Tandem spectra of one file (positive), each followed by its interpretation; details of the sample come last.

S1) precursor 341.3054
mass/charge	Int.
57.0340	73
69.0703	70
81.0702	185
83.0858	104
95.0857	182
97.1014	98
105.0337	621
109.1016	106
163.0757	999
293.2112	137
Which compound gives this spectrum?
Composition C21H41O3+; not identified further. Retention time: 348 s.

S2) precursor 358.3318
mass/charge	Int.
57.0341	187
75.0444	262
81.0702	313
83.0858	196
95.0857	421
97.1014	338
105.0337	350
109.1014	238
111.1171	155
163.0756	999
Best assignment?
C21H44NO3+; most likely C21H40O3 as [M+NH4]+. No structure assigned. Retention time: 346 s.
Peaks:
  m/z 57.0341 C3H5O+
  m/z 75.0444 C3H7O2+
  m/z 81.0702 C6H9+
  m/z 83.0858 C6H11+
  m/z 95.0857 C7H11+
  m/z 97.1014 C7H13+
  m/z 109.1014 C8H13+
  m/z 111.1171 C8H15+

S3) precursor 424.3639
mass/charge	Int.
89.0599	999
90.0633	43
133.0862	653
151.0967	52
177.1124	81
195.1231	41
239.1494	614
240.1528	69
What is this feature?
[M+NH4]+ of C22H46O6; probably Laureth-5, CCCCCCCCCCCCOCCOCCOCCOCCOCCO or a near isomer. Likely class: Organooxygen compounds. Retention time: 347 s.
Peaks:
  m/z 151.0967 C6H15O4+
  m/z 195.1231 C8H19O5+
  m/z 239.1494 C10H23O6+ (C12H27N lost)
Candidates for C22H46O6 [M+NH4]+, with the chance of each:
  Laureth-5, CCCCCCCCCCCCOCCOCCOCCOCCOCCO 0.49
  CCCCCCCCCCC(C)OCCOCCOCCOCCOCCO 0.17
  CCCCCCCCCC(CC)OCCOCCOCCOCCOCCO 0.09
  CCCCCCCC(CCCC)OCCOCCOCCOCCOCCO 0.04
  not listed 0.21

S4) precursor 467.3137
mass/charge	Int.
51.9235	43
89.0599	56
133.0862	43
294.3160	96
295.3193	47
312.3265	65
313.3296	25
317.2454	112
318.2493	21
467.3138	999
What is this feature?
Low-mass fragments fit 133.0862 C6H13O3+, 89.0599 C4H9O2+. Possible markers: 133.0862 (polyethylene glycol unit), 89.0599 (polyethylene glycol unit). Retention time: 344 s.

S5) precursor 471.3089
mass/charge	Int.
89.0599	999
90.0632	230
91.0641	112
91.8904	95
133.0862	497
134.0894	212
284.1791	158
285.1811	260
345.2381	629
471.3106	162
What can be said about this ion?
Composition C24H48KO6+; not identified further. This ion alone may not settle the call. Retention time: 347 s.

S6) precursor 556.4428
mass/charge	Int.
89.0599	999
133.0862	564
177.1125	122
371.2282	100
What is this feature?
[M+NH4]+ of C28H58O9; probably Octaethylene glycol monododecyl ether, CCCCCCCCCCCCOCCOCCOCCOCCOCCOCCOCCOCCO or a near isomer. Likely class: Organooxygen compounds. Retention time: 344 s.
Peaks:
  m/z 89.0599 C4H9O2+
  m/z 133.0862 C6H13O3+
  m/z 177.1125 C8H17O4+
  m/z 371.2282 C16H35O9+ (C12H27N lost)
Candidates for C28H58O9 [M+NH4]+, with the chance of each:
  Octaethylene glycol monododecyl ether, CCCCCCCCCCCCOCCOCCOCCOCCOCCOCCOCCOCCO 0.74
  not listed 0.26

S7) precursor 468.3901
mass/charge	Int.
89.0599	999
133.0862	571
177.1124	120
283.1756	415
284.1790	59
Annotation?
C24H54NO7+; most likely C24H50O7 as [M+NH4]+. No structure assigned. Likely class: Organooxygen compounds. Retention time: 346 s.
Peaks:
  m/z 283.1756 C12H27O7+ (C12H27N lost)
Candidates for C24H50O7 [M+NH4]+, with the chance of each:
  Hexaethylene glycol monododecyl ether, CCCCCCCCCCCCOCCOCCOCCOCCOCCOCCO 0.38
  CCCCCCCCCCC(C)OCCOCCOCCOCCOCCOCCO (in silico) 0.05
  not listed 0.57

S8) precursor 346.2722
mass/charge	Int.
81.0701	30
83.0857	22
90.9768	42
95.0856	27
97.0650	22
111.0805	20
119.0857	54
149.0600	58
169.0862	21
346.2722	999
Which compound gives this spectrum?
Composition C20H37NNaO2+; not identified further. This ion alone may not settle the call. Retention time: 347 s.
Peaks:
  m/z 81.0701 C6H9+
  m/z 83.0857 C6H11+
  m/z 95.0856 C7H11+
  m/z 97.0650 C6H9O+
  m/z 111.0805 C7H11O+
  m/z 119.0857 C9H11+
  m/z 346.2722 C20H37NNaO2+ precursor

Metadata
Organism: Mus musculus
Mass spectrometer: Q Exactive
Run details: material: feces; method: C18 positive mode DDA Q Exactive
Title: Maternal Infant Mouse Antibiotics
MassIVE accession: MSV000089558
